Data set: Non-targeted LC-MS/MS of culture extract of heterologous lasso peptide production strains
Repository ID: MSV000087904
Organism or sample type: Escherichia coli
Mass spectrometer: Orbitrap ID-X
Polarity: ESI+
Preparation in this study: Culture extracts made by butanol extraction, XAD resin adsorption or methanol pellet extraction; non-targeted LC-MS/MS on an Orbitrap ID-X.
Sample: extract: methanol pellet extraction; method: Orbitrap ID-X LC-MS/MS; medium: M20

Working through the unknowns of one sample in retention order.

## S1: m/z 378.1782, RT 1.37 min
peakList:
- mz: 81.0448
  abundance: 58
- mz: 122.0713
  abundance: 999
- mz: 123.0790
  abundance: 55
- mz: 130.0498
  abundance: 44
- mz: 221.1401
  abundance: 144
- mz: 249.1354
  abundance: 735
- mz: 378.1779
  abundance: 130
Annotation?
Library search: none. Ranked ion formulas (unconfirmed): C17H24N5O5+ (score 0.28, explains 88%). Losses from the precursor: C5H7NO3 to 249.1354. Small ions: 122.0713 C6H8N3+, 81.0448 C4H5N2+.

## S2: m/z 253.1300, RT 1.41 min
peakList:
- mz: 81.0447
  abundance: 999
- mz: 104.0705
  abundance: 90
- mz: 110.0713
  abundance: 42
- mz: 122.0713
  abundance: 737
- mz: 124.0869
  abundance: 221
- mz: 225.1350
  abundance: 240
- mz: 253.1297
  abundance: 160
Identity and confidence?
Tentative composition C11H17N4O3+. Estimated probability 0.53.
Peaks:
81.0447 C4H5N2+
104.0705 C4H10NO2+
110.0713 C5H8N3+
122.0713 C6H8N3+
124.0869 C6H10N3+
225.1350 C10H17N4O2+
253.1297 C11H17N4O3+ precursor

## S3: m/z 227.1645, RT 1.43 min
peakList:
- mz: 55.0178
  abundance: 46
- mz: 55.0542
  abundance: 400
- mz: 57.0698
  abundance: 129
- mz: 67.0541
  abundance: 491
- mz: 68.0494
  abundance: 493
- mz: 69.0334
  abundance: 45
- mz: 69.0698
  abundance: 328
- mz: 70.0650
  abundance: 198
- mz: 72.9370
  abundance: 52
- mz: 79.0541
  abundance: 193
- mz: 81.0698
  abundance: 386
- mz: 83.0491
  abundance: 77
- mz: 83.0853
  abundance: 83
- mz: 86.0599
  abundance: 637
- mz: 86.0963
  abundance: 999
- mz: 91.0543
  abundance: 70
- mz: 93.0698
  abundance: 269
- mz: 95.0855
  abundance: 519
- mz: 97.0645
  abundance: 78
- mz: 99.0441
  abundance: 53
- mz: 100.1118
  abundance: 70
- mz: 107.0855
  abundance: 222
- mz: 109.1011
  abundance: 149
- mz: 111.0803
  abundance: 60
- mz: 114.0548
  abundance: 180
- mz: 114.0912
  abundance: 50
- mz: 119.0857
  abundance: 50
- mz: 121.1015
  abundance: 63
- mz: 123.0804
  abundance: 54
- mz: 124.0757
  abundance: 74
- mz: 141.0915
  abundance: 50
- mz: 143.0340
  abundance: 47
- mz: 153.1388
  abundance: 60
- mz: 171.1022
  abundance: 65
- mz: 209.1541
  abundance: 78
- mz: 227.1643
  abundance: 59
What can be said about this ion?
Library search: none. No confident formula. Small ions: 153.1388 C9H17N2+, 141.0915 C8H13O2+, 123.0804 C8H11O+, 121.1015 C9H13+, 111.0803 C7H11O+, 109.1011 C8H13+, 107.0855 C8H11+, 99.0441 C5H7O2+, 97.0645 C6H9O+, 95.0855 C7H11+, 93.0698 C7H9+, 83.0853 C6H11+, 83.0491 C5H7O+, 81.0698 C6H9+, 79.0541 C6H7+, 69.0698 C5H9+, 67.0541 C5H7+, 57.0698 C4H9+, 55.0542 C4H7+.

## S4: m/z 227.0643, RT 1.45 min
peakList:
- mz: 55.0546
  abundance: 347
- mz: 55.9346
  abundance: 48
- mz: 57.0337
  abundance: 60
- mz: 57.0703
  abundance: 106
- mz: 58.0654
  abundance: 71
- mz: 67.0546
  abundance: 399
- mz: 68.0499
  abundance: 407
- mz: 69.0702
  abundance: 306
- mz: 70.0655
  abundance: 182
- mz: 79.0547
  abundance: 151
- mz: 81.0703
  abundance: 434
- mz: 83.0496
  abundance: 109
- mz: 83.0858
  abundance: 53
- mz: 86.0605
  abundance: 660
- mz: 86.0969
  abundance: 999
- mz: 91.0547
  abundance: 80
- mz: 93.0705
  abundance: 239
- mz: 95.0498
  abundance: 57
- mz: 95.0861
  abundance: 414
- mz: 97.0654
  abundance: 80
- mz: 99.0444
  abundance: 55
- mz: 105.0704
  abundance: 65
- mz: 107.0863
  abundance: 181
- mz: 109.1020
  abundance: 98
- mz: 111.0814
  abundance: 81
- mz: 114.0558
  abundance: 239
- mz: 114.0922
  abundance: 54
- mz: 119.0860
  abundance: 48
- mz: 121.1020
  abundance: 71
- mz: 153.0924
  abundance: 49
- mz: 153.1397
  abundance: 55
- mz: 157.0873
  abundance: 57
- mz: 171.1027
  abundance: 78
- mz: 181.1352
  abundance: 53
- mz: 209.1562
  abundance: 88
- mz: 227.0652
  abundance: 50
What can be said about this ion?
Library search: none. Ranked ion formulas (unconfirmed): C7H12N2NaO5+ (score 0.11, explains 74%). Small ions: 99.0444 C5H7O2+, 86.0605 C4H8NO+, 70.0655 C4H8N+, 68.0499 C4H6N+, 58.0654 C3H8N+, 57.0337 C3H5O+. Possible markers: 70.0655 (proline immonium).

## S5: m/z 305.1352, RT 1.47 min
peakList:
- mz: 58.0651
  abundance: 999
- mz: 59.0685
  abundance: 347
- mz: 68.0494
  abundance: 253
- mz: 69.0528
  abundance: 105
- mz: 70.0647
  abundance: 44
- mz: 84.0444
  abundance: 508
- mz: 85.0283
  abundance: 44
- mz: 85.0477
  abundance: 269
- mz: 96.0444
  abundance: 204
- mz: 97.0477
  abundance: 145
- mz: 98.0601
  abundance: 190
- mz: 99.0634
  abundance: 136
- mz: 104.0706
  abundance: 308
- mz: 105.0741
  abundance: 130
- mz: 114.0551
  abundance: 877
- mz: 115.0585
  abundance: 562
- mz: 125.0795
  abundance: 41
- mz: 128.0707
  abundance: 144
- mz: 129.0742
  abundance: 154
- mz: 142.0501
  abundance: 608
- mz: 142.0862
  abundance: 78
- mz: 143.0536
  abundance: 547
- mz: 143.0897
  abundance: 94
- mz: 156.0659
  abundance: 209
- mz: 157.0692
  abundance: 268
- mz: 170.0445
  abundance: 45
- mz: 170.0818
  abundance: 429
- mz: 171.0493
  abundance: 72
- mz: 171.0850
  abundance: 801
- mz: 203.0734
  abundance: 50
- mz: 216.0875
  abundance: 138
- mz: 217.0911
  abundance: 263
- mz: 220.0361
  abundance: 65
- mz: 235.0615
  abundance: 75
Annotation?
Ion C12H21N2O7+, likely [M+H]+ of C12H20N2O7; structure open. Likely class: Carboxylic acids and derivatives. A better scan would help confirm this. Estimated probability 0.91.
Peaks:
58.0651 C3H8N+
68.0494 C4H6N+
70.0647 C4H8N+
84.0444 C4H6NO+
85.0283 C4H5O2+
96.0444 C5H6NO+
98.0601 C5H8NO+
104.0706 C4H10NO2+
114.0551 C5H8NO2+
128.0707 C6H10NO2+
142.0501 C6H8NO3+
142.0862 C7H12NO2+
156.0659 C7H10NO3+
170.0445 C7H8NO4+
170.0818 C8H12NO3+
171.0493 C4H11O7+

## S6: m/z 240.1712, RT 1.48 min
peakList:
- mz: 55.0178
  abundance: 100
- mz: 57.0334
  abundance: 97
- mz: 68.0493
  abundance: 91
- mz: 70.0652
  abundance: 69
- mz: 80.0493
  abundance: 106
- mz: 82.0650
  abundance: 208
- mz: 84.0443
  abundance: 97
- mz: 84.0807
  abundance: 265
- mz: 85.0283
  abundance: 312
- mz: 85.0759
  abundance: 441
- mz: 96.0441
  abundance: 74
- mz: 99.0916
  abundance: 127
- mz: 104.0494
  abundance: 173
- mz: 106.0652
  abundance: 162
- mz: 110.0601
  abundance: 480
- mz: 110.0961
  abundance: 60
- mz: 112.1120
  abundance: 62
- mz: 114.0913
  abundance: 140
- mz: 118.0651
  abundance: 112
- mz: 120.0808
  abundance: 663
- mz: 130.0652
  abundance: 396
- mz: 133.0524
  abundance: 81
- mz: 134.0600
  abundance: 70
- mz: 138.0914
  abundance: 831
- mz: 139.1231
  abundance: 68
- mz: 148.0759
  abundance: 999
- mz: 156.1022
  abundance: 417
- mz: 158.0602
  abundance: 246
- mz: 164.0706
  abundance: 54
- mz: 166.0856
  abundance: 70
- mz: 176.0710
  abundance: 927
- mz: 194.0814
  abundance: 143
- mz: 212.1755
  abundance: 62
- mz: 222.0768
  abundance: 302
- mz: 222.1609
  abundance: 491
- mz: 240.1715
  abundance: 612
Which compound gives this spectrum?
Tentative composition C12H22N3O2+. Estimated probability 0.65.
Peaks:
55.0178 C3H3O+
57.0334 C3H5O+
68.0493 C4H6N+
70.0652 C4H8N+
80.0493 C5H6N+
82.0650 C5H8N+
84.0443 C4H6NO+
84.0807 C5H10N+
85.0283 C4H5O2+
85.0759 C4H9N2+
96.0441 C5H6NO+
99.0916 C5H11N2+
104.0494 C7H6N+
106.0652 C7H8N+
110.0601 C6H8NO+
110.0961 C7H12N+
112.1120 C7H14N+
114.0913 C6H12NO+
118.0651 C8H8N+
120.0808 C8H10N+
130.0652 C9H8N+
138.0914 C8H12NO+
139.1231 C8H15N2+
148.0759 C9H10NO+
156.1022 C8H14NO2+
166.0856 C9H12NO2+
212.1755 C11H22N3O+
240.1715 C12H22N3O2+ precursor

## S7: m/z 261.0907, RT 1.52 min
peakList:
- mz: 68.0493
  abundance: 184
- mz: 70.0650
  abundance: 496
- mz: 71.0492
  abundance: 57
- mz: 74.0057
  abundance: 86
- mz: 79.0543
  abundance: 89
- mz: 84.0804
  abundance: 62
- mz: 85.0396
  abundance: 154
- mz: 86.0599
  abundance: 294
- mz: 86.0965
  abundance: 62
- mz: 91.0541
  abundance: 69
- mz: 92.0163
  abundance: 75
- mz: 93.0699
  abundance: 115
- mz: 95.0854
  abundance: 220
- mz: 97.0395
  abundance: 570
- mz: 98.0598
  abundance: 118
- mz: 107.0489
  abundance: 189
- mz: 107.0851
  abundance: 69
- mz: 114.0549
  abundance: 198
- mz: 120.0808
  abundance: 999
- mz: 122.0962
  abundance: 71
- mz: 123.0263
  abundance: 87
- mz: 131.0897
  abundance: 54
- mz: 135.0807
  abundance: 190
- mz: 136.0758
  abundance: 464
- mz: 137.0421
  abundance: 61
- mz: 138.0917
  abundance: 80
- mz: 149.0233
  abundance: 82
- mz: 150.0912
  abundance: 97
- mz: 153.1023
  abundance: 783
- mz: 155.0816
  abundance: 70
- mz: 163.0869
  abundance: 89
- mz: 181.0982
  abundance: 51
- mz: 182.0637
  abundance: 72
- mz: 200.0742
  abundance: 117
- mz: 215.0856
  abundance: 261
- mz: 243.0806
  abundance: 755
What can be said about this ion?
Tentatively Biotin sulfoxide, O=C(O)CCCCC1C2NC(=O)NC2C[S+]1[O-] or a related isomer (C10H16N2O4S, [M+H]+). Likely class: Biotin and derivatives. Estimated probability 0.50.
Peaks:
68.0493 C4H6N+
70.0650 C4H8N+
71.0492 C4H7O+
74.0057 C2H4NS+
79.0543 C6H7+
84.0804 C5H10N+
85.0396 C3H5N2O+
86.0599 C4H8NO+
86.0965 C5H12N+
91.0541 C7H7+
92.0163 C2H6NOS+
93.0699 C7H9+
95.0854 C7H11+
97.0395 C4H5N2O+
98.0598 C5H8NO+
107.0489 C7H7O+
107.0851 C8H11+
114.0549 C5H8NO2+
120.0808 C8H10N+
122.0962 C8H12N+
123.0263 C7H7S+
131.0897 C7H15S+
135.0807 C9H11O+
136.0758 C8H10NO+
137.0421 C8H9S+
138.0917 C8H12NO+
149.0233 C8H5O3+
150.0912 C9H12NO+
153.1023 C8H13N2O+
155.0816 C7H11N2O2+
163.0869 C9H11N2O+
182.0637 C9H12NOS+
200.0742 C9H14NO2S+
215.0856 C9H15N2O2S+
243.0806 C10H15N2O3S+
Candidates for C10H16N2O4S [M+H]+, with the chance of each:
42% Biotin sulfoxide, O=C(O)CCCCC1C2NC(=O)NC2C[S+]1[O-]
4% O=C(O)CCCCC1SC(O)C2NC(=O)NC12
4% O=C(O)CCCCC1SCC2NC(=O)NC21O
50% not listed

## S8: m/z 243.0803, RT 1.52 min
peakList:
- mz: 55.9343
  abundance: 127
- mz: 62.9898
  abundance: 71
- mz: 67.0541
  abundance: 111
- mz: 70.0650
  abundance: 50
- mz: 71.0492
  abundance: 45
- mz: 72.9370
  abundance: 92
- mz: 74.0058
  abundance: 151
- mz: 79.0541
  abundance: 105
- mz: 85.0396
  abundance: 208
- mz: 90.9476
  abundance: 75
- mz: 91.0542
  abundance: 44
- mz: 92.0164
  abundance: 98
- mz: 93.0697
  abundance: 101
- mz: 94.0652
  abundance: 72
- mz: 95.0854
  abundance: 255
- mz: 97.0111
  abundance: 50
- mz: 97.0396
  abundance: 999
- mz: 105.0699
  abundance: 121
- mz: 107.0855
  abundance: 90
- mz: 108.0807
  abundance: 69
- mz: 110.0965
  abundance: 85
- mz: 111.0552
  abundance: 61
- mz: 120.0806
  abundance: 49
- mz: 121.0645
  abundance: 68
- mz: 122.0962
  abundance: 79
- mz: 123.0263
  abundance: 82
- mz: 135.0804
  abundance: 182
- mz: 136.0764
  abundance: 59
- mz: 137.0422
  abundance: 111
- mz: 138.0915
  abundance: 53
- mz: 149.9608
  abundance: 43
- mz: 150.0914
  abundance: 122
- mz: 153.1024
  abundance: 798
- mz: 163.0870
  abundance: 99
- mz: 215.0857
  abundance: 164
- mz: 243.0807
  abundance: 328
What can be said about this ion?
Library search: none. Ranked ion formulas (unconfirmed): C10H15N2O3S+ (score 0.62, explains 87%). If right, neutral C10H14N2O3S, [M+H]+. Assuming C10H15N2O3S+: fragment formulas: 215.0857 C9H15N2O2S+, 163.0870 C9H11N2O+, 153.1024 C8H13N2O+, 150.0914 C9H12NO+, 138.0915 C8H12NO+, 137.0422 C8H9S+, 136.0764 C8H10NO+, 135.0804 C9H11O+, 123.0263 C7H7S+, 122.0962 C8H12N+, 121.0645 C8H9O+, 120.0806 C8H10N+, 111.0552 C5H7N2O+, 110.0965 C7H12N+, 108.0807 C7H10N+, 107.0855 C8H11+, 105.0699 C8H9+, 97.0396 C4H5N2O+, 97.0111 C5H5S+, 95.0854 C7H11+, 94.0652 C6H8N+, 93.0697 C7H9+, 92.0164 C2H6NOS+, 91.0542 C7H7+, 85.0396 C3H5N2O+, 79.0541 C6H7+, 74.0058 C2H4NS+, 71.0492 C4H7O+, 70.0650 C4H8N+, 67.0541 C5H7+, 62.9898 CH3OS+. Losses from the precursor: CO to 215.0857.
